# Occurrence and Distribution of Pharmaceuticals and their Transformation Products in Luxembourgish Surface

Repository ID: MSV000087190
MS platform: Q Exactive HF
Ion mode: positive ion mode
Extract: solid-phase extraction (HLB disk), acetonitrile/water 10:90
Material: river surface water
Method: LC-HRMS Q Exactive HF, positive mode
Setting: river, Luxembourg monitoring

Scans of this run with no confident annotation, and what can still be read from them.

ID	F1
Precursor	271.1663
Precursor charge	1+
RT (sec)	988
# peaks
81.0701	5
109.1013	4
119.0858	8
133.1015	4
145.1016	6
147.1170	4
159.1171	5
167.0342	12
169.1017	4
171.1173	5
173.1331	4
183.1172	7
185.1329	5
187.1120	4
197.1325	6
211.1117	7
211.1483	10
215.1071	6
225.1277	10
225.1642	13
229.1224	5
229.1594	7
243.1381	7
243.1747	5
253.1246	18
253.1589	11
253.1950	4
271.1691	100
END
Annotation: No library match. No confident formula. Small ions: 173.1331 C13H17+, 159.1171 C12H15+, 147.1170 C11H15+, 145.1016 C11H13+, 133.1015 C10H13+, 119.0858 C9H11+, 109.1013 C8H13+, 81.0701 C6H9+.

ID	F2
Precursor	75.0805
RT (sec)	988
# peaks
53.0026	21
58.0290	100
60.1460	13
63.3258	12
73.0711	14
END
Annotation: Likely formula C4H10O ([M+H]+, ion C4H11O+).

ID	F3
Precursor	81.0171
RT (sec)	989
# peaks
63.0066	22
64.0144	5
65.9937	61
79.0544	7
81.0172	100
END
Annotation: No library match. No confident formula. Precursor loses H2O to 63.0066.

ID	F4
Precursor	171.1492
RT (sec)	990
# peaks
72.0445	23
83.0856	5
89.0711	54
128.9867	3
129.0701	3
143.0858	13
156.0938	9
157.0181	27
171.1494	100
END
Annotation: [M+H]+ of C9H18N2O; best candidate, uncertain: 3-Cyclohexyl-1,1-dimethylurea, CN(C)C(=O)NC1CCCCC1. (p = 0.51).
Peak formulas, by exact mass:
- 171.1494: precursor
- 89.0711: C3H9N2O+ (loss of C6H10)
- 83.0856: C6H11+ (loss of C3H8N2O)
- 72.0445: C3H6NO+ (loss of C6H13N)
Candidates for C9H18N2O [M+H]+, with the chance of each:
- 0.51 3-Cyclohexyl-1,1-dimethylurea, CN(C)C(=O)NC1CCCCC1
- 0.49 not listed

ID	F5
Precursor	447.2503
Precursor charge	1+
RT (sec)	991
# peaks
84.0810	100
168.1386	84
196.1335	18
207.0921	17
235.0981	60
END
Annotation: Likely CCCCC(=O)NC1(C(=O)NCc2ccc(-c3ccccc3-c3nn[nH]n3)cc2)CCCC1 (C25H30N6O2, [M+H]+). Class: Benzene and substituted derivatives. (p = 0.76).
Peak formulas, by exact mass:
- 235.0981: C14H11N4+ from *Cc1ccc(-c2ccccc2-c2nn[nH]n2)cc1
- 207.0921: C14H11N2+
- 196.1335: C11H18NO2+ from *C(=O)C1(NC(=O)CCCC)CCCC1
- 168.1386: C10H18NO+ from *C1(NC(=O)CCCC)CCCC1
- 84.0810: C5H10N+
Candidates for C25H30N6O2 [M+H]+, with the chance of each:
- 0.76 CCCCC(=O)NC1(C(=O)NCc2ccc(-c3ccccc3-c3nn[nH]n3)cc2)CCCC1
- 0.24 not listed

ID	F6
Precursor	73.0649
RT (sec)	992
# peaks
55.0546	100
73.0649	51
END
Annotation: Likely formula C4H8O ([M+H]+, ion C4H9O+). Class: Organooxygen compounds. (p = 0.95).
Peak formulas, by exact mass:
- 73.0649: precursor
- 55.0546: C4H7+ (loss of H2O)
Candidates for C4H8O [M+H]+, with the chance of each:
- 0.29 Butanone, CCC(C)=O
- 0.11 2-methylpropanal, CC(C)C=O
- 0.60 not listed

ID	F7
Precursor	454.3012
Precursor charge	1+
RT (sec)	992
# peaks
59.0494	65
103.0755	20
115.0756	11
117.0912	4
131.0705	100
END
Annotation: Best ion formula, uncertain: C21H44NO9+. (p = 0.64).
Peak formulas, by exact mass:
- 131.0705: C6H11O3+
- 117.0912: C6H13O2+
- 115.0756: C6H11O2+
- 103.0755: C5H11O2+
- 59.0494: C3H7O+

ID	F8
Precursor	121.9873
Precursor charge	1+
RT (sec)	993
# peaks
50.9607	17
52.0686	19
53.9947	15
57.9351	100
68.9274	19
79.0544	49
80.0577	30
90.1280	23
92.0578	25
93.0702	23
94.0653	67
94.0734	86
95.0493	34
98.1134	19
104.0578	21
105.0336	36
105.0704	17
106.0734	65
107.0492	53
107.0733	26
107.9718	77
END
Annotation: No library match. No confident formula.

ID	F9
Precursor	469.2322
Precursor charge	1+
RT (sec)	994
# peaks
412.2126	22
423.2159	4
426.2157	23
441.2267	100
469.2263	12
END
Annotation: The ion is C25H30N6NaO2+.

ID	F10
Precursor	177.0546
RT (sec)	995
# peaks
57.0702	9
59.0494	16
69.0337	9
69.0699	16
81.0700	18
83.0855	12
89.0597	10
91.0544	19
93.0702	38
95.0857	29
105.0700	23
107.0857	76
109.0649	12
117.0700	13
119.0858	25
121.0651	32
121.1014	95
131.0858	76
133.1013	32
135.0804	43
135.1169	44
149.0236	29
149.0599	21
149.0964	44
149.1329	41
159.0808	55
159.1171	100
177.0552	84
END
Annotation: Best ion formula, uncertain: C10H9O3+.

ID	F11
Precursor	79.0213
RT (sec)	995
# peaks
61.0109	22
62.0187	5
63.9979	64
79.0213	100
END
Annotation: [M+H]+ of C2H6OS: Dimethyl sulfoxide, C[S+](C)[O-]. (p = 0.90).
Peak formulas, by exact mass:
- 79.0213: precursor
- 61.0109: C2H5S+ (loss of H2O)
Candidates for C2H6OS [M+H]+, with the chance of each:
- 0.90 Dimethyl sulfoxide, C[S+](C)[O-]
- 0.10 not listed

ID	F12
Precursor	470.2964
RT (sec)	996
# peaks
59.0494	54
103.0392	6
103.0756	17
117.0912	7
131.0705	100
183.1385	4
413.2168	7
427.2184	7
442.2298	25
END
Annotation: Likely formula C21H40O10 ([M+NH4]+, ion C21H44NO10+). (p = 0.79).
Peak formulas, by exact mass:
- 183.1385: C11H19O2+
- 131.0705: C6H11O3+
- 117.0912: C6H13O2+
- 103.0756: C5H11O2+
- 103.0392: C4H7O3+
- 59.0494: C3H7O+

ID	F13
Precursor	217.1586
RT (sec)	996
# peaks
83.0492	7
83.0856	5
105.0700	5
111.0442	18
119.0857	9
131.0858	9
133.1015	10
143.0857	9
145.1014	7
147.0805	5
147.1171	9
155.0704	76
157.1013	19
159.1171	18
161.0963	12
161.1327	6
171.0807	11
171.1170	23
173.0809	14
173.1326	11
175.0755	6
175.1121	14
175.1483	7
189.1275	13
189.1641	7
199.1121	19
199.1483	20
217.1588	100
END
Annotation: The ion is C15H21O+. (p = 1.00).
Peak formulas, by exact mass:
- 217.1588: precursor
- 199.1483: C15H19+ (loss of H2O)
- 189.1641: C14H21+ (loss of CO)
- 189.1275: C13H17O+ (loss of C2H4)
- 175.1483: C13H19+ (loss of C2H2O)
- 175.1121: C12H15O+ (loss of C3H6)
- 173.1326: C13H17+ (loss of C2H4O)
- 171.1170: C13H15+ (loss of C2H6O)
- 161.1327: C12H17+ (loss of C3H4O)
- 161.0963: C11H13O+ (loss of C4H8)
- 159.1171: C12H15+ (loss of C3H6O)
- 157.1013: C12H13+ (loss of C3H8O)
- 147.1171: C11H15+ (loss of C4H6O)
- 147.0805: C10H11O+ (loss of C5H10)
- 145.1014: C11H13+ (loss of C4H8O)
- 143.0857: C11H11+ (loss of C4H10O)
- 133.1015: C10H13+ (loss of C5H8O)
- 131.0858: C10H11+ (loss of C5H10O)
- 119.0857: C9H11+ (loss of C6H10O)
- 105.0700: C8H9+
- 83.0856: C6H11+
- 83.0492: C5H7O+

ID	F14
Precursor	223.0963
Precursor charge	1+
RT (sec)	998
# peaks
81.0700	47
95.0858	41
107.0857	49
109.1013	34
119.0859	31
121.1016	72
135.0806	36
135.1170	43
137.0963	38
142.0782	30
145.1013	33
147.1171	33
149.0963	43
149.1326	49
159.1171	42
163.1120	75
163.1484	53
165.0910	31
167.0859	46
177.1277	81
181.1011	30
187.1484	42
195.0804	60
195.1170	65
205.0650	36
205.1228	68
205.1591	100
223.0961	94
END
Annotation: Likely formula C12H14O4 ([M+H]+, ion C12H15O4+). This scan alone may not settle the call. (p = 0.77).
Peak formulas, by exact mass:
- 223.0961: precursor
- 165.0910: C10H13O2+ (loss of C2H2O2)
- 149.0963: C10H13O+ (loss of C2H2O3)
- 145.1013: C11H13+ (loss of CH2O4)
- 142.0782: C11H10+•
- 137.0963: C9H13O+ (loss of C3H2O3)
- 135.1170: C10H15+ (loss of C2O4)
- 135.0806: C9H11O+ (loss of C3H4O3)
- 121.1016: C9H13+
- 119.0859: C9H11+
- 109.1013: C8H13+
- 107.0857: C8H11+
- 95.0858: C7H11+
- 81.0700: C6H9+

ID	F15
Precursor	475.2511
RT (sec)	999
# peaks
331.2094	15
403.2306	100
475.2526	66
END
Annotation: Likely formula C21H40O10 ([M+Na]+, ion C21H40NaO10+). Class: Carboxylic acids and derivatives. (p = 0.84).
Peak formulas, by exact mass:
- 475.2526: precursor
- 403.2306: C18H36NaO8+ (loss of C3H4O2)
- 331.2094: C15H32NaO6+

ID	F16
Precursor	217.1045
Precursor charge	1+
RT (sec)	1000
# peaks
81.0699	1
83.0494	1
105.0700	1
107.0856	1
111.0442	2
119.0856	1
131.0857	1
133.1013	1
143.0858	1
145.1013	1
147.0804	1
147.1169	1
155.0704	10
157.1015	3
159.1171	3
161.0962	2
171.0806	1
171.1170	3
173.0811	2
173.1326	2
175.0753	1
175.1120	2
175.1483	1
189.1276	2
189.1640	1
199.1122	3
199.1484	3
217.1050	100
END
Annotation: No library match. No confident formula. Small ions: 171.1170 C13H15+, 159.1171 C12H15+, 157.1015 C12H13+, 145.1013 C11H13+, 143.0858 C11H11+, 133.1013 C10H13+, 131.0857 C10H11+, 119.0856 C9H11+, 107.0856 C8H11+, 105.0700 C8H9+, 81.0699 C6H9+.

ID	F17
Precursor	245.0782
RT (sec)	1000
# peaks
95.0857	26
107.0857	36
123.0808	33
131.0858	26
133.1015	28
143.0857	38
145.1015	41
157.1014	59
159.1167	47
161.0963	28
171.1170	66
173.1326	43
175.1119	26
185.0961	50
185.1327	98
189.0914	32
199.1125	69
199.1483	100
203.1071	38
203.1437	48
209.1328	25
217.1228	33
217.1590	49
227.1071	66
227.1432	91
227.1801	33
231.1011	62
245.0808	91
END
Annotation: The ion is C12H14NaO4+. Another ion of the same compound would help confirm this.

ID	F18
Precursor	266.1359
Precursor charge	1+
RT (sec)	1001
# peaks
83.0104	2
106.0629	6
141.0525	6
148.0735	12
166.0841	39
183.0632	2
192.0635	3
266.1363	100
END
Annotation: Tentatively Icaridin acid, CCC(C)OC(=O)N1CCCCC1CC(=O)O or a related isomer (C12H21NO4, [M+Na]+). (p = 0.58).
Peak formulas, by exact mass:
- 266.1363: precursor
- 192.0635: C8H11NNaO3+ (loss of C4H10O)
- 183.0632: C7H12NaO4+ (loss of C5H9N)
- 166.0841: C7H13NNaO2+
- 148.0735: C7H11NNaO+
- 141.0525: C5H10NaO3+
- 106.0629: C5H9NNa+
- 83.0104: C2H4NaO2+

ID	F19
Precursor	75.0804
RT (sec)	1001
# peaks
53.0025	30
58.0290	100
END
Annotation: Likely formula C4H10O ([M+H]+, ion C4H11O+).
